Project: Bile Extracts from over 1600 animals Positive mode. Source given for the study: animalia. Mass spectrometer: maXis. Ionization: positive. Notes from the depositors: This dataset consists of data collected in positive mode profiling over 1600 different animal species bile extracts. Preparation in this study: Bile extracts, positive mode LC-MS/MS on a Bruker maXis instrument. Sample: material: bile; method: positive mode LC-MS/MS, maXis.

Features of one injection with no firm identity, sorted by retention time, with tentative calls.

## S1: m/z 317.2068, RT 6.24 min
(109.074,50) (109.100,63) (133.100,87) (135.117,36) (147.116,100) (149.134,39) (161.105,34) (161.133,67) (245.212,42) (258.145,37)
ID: Ion formula C18H30NaO3+; adduct and structure open. Another ion of the same compound would help confirm this. Much of the strong signal is not assigned to this ion.

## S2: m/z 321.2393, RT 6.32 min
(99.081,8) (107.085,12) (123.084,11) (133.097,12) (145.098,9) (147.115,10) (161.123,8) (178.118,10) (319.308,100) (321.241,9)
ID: Tentative composition C20H33O3+. A better scan would help confirm this. Much of the strong signal is not assigned to this ion.

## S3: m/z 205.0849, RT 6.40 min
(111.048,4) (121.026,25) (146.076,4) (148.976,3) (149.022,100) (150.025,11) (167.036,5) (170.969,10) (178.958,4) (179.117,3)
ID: Ion C12H13O3+, likely [M+H]+ of C12H12O3; structure open.
Assigned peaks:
  m/z 149.022 C8H5O3+

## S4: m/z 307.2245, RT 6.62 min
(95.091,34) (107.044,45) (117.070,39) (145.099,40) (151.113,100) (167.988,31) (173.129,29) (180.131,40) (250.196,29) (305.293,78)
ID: Tentative composition C19H31O3+. A better scan would help confirm this.

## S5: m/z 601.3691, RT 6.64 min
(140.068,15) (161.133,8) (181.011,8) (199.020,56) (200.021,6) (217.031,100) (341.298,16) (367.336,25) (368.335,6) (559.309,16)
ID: Ion C33H54NaO8+, likely [M+Na]+ of C33H54O8; structure open. Likely class: Steroids and steroid derivatives.
Assigned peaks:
  m/z 367.336 C27H43+
  m/z 217.031 C6H10NaO7+
  m/z 199.020 C6H8NaO6+
  m/z 161.133 C12H17+

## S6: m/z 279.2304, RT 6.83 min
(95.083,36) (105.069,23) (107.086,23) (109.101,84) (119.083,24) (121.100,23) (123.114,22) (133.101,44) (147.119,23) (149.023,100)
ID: Ion formula C18H31O2+; adduct and structure open. Much of the strong signal is not assigned to this ion.

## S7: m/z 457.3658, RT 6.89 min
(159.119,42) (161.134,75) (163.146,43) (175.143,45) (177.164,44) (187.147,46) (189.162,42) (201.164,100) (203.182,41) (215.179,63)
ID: Ion C30H49O3+, likely [M+H]+ of C30H48O3; structure open.

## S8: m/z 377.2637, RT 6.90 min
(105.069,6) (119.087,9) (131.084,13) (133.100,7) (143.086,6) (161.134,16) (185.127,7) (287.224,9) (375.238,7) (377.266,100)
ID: Ion formula C21H38NaO4+; adduct and structure open. Another ion of the same compound would help confirm this.

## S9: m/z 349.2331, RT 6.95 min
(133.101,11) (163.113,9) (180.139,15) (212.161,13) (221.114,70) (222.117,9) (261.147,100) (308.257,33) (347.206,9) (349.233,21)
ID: Ion C19H34NaO4+, likely [M+Na]+ of C19H34O4; structure open. A better scan would help confirm this.
Assigned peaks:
  m/z 349.233 precursor
  m/z 261.147 C14H22NaO3+
  m/z 221.114 C11H18NaO3+
  m/z 133.101 C10H13+

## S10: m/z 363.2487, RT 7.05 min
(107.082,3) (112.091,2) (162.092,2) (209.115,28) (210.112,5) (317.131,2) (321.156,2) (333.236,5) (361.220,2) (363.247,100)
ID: Tentative composition C20H36NaO4+.

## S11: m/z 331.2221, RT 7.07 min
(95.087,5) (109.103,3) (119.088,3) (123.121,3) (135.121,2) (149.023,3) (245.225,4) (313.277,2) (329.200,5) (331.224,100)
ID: Ion formula C19H32NaO3+; adduct and structure open. Another ion of the same compound would help confirm this.

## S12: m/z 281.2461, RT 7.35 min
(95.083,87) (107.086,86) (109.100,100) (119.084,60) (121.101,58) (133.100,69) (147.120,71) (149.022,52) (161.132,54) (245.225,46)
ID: Ion C18H33O2+, likely [M+H]+ of C18H32O2; structure open.
Assigned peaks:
  m/z 245.225 C18H29+
  m/z 133.100 C10H13+
  m/z 121.101 C9H13+
  m/z 119.084 C9H11+
  m/z 109.100 C8H13+
  m/z 107.086 C8H11+

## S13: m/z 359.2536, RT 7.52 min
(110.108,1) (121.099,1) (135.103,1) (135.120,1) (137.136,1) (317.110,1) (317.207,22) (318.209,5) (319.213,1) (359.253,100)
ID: Ion C21H36NaO3+, likely [M+Na]+ of C21H36O3; structure open. A better scan would help confirm this.
Assigned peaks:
  m/z 359.253 precursor
  m/z 317.207 C18H30NaO3+

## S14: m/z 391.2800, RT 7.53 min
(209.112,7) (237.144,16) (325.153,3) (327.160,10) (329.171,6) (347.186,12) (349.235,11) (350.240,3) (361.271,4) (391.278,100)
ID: Tentative composition C22H40NaO4+.

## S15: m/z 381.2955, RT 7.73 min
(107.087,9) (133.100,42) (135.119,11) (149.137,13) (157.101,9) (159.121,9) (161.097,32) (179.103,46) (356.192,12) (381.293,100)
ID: Ion formula C21H42NaO4+; adduct and structure open. Another ion of the same compound would help confirm this.

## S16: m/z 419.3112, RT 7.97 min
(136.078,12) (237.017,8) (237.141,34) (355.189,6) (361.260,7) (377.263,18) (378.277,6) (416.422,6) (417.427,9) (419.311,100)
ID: Losses from the precursor: C3H6 to 377.263. No confident formula. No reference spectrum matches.

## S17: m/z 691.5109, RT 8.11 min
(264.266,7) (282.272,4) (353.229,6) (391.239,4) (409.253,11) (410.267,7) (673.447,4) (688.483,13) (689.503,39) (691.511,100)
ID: Tentative composition C39H72NaO8+. A better scan would help confirm this.

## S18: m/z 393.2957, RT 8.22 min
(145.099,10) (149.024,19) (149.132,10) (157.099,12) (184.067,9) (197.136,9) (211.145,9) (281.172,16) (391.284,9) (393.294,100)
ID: Tentative composition C22H42NaO4+. A better scan would help confirm this.

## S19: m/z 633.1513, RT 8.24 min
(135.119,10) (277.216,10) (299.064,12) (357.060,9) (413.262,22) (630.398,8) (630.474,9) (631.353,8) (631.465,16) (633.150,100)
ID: Likely siloxane background ion. A better scan would help confirm this.

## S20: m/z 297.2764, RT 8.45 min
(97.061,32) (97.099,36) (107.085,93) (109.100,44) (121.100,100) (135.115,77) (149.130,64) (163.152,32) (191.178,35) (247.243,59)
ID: Tentatively the lipid FA 18:1 methyl ester (C19H36O2, [M+H]+).
Assigned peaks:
  m/z 247.243 C18H31+
  m/z 135.115 C10H15+
  m/z 121.100 C9H13+
  m/z 109.100 C8H13+
  m/z 107.085 C8H11+

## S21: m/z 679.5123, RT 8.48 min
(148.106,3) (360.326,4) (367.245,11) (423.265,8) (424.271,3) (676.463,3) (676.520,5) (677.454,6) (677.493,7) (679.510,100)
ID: No confident formula. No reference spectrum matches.

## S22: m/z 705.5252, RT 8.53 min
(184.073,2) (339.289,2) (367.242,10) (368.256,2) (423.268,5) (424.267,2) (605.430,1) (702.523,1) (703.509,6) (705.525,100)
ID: Tentative composition C40H74NaO8+.

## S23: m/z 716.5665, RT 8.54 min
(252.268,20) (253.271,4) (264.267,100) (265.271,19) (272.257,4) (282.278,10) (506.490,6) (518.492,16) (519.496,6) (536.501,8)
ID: Probably HexCer 34:1;O3, C40H77NO9, as [M+H]+.
Assigned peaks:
  m/z 536.501 C34H66NO3+
  m/z 518.492 C34H64NO2+
  m/z 506.490 C33H64NO2+
  m/z 282.278 C18H36NO+
  m/z 264.267 C18H34N+
  m/z 252.268 C17H34N+

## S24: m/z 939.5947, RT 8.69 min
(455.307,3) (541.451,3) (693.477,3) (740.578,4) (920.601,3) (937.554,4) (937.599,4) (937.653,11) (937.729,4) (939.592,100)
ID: Tentative composition C51H88O13P+. A better scan would help confirm this.

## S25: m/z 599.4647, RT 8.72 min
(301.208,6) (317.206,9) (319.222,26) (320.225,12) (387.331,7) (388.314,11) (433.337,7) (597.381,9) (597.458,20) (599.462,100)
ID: Tentative composition C36H64NaO5+. A better scan would help confirm this.

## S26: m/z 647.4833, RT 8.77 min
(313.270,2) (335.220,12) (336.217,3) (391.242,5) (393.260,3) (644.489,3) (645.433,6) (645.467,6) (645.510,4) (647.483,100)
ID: Tentative composition C37H68NaO7+. A better scan would help confirm this.

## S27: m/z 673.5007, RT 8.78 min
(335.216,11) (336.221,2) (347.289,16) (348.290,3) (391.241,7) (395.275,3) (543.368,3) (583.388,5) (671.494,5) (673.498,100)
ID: Tentative composition C39H70NaO7+. Another ion of the same compound would help confirm this.
Assigned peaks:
  m/z 543.368 C31H52NaO6+
  m/z 391.241 C21H36NaO5+
  m/z 347.289 C21H40NaO2+
  m/z 335.216 C18H32NaO4+

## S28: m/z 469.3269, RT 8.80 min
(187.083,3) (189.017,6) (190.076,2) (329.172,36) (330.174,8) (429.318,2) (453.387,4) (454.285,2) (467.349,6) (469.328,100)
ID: Tentative composition C28H46NaO4+.
Assigned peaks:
  m/z 469.328 precursor
  m/z 329.172 C18H26NaO4+
Structure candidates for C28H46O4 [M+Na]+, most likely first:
  Didecyl phthalate, CCCCCCCCCCOC(=O)c1ccccc1C(=O)OCCCCCCCCCC (0.15)
  bis(5-methyl-2-propan-2-ylhexyl) benzene-1,2-dicarboxylate, CC(C)CCC(COC(=O)c1ccccc1C(=O)OCC(CCC(C)C)C(C)C)C(C)C (0.05)
  bis(2-propylheptyl) benzene-1,2-dicarboxylate, CCCCCC(CCC)COC(=O)c1ccccc1C(=O)OCC(CCC)CCCCC (0.05)
  CCCC(C)CCCCCOC(=O)c1ccccc1C(=O)OCCCCCCCC(C)C (0.03)
  not listed (0.72)

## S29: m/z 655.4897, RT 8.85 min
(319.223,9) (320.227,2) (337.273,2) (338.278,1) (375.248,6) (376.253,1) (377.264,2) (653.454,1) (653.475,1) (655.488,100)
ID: Ion C39H68NaO6+, likely [M+Na]+ of C39H68O6; structure open. Likely class: Glycerolipids.
Assigned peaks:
  m/z 655.488 precursor
  m/z 377.264 C21H38NaO4+
  m/z 375.248 C21H36NaO4+
  m/z 319.223 C18H32NaO3+

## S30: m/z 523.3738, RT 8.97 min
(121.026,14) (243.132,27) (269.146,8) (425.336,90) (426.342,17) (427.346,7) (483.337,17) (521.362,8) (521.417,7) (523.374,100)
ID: Tentative composition C32H52NaO4+.
Assigned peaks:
  m/z 523.374 precursor
  m/z 425.336 C27H46NaO2+
  m/z 121.026 C5H6NaO2+

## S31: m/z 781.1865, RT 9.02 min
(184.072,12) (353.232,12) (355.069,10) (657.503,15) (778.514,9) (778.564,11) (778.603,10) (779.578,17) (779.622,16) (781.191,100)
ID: Likely siloxane background ion. A better scan would help confirm this.

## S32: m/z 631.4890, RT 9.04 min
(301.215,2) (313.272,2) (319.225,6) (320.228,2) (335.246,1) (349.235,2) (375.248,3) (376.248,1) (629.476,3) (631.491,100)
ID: Tentative composition C37H68NaO6+.
Assigned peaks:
  m/z 631.491 precursor
  m/z 375.248 C21H36NaO4+
  m/z 313.272 C19H37O3+

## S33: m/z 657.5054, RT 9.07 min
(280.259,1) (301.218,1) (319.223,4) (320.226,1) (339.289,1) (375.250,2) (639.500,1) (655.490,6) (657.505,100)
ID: Ion formula C39H70NaO6+; adduct and structure open.

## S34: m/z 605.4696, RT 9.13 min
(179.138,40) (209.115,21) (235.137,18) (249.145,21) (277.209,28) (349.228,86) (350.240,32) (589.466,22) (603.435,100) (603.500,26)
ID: Tentative composition C35H66NaO6+. A better scan would help confirm this.
